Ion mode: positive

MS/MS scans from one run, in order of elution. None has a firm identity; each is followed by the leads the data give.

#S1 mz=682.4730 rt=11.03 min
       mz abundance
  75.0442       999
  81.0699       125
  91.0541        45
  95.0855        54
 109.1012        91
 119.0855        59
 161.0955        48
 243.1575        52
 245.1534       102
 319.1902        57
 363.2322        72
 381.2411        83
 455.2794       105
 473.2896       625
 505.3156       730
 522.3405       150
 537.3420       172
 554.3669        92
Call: Small ions: 119.0855 C9H11+, 109.1012 C8H13+, 95.0855 C7H11+, 81.0699 C6H9+, 75.0442 C3H7O2+.

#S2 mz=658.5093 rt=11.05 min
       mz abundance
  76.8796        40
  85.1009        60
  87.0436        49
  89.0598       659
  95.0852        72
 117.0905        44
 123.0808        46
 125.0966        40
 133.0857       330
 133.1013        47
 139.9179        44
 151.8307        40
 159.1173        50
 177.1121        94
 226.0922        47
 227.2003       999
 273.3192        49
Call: Small ions: 95.0852 C7H11+, 89.0598 C4H9O2+, 85.1009 C6H13+. Possible markers: 89.0598 (polyethylene glycol unit).

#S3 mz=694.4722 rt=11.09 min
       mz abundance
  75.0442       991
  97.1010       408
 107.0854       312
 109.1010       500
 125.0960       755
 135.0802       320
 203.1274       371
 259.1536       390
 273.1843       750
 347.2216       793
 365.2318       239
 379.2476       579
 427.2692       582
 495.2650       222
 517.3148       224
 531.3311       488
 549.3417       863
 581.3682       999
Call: Small ions: 135.0802 C9H11O+, 125.0960 C8H13O+, 109.1010 C8H13+, 107.0854 C8H11+, 97.1010 C7H13+, 75.0442 C3H7O2+.

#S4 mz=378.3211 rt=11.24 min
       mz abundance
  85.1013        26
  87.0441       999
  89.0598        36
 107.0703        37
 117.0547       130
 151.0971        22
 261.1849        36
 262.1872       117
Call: Small ions: 117.0547 C5H9O3+, 87.0441 C4H7O2+.

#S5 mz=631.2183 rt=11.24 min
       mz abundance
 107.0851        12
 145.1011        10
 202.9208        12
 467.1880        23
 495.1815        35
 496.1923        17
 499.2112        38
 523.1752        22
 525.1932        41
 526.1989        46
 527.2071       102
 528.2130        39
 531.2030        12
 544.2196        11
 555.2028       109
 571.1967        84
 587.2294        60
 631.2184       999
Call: Small ions: 107.0851 C8H11+.

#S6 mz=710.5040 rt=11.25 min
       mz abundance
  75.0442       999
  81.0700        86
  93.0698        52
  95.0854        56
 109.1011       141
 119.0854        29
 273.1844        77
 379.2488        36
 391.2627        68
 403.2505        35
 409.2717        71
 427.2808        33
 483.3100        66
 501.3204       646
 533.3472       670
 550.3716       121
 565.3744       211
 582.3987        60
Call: Small ions: 109.1011 C8H13+, 95.0854 C7H11+, 93.0698 C7H9+, 81.0700 C6H9+, 75.0442 C3H7O2+.

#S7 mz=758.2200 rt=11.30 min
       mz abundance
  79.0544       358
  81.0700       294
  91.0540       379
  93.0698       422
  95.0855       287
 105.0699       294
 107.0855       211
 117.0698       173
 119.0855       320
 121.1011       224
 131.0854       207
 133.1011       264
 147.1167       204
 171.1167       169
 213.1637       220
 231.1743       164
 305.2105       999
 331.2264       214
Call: Likely siloxane background ion. This scan alone may not settle the call.

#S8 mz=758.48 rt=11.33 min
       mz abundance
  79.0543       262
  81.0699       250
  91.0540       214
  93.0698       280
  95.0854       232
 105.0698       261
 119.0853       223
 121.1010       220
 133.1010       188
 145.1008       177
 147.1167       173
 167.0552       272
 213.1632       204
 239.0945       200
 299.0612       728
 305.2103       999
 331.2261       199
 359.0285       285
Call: Small ions: 147.1167 C11H15+, 121.1010 C9H13+, 119.0853 C9H11+, 105.0698 C8H9+, 95.0854 C7H11+, 93.0698 C7H9+, 91.0540 C7H7+, 81.0699 C6H9+, 79.0543 C6H7+. Possible markers: 91.0540 (benzyl or tropylium).

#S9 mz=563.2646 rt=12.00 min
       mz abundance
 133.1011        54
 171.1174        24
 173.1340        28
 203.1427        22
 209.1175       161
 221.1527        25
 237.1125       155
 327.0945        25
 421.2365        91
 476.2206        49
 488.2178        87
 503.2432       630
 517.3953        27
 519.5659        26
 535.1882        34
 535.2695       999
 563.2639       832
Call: Not annotated.

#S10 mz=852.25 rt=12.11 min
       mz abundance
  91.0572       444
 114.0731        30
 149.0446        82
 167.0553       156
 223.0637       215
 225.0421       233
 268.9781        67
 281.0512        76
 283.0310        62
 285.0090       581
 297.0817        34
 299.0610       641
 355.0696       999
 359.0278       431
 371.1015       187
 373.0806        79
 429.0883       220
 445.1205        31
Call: Likely siloxane background ion.

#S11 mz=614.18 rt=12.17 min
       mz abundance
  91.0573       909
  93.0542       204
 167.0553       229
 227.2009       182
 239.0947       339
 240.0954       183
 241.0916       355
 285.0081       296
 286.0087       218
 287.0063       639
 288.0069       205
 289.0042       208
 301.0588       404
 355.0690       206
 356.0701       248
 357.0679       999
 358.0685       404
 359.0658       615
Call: Small ions: 93.0542 C3H9O3+.

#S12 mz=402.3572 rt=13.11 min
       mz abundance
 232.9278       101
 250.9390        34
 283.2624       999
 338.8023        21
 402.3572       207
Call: Unknown.

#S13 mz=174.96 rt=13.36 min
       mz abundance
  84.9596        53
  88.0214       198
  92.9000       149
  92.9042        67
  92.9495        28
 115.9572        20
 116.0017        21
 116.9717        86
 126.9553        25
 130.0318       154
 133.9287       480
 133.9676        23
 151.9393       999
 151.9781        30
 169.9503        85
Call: Likely inorganic or metal-containing ion. This scan alone may not settle the call.
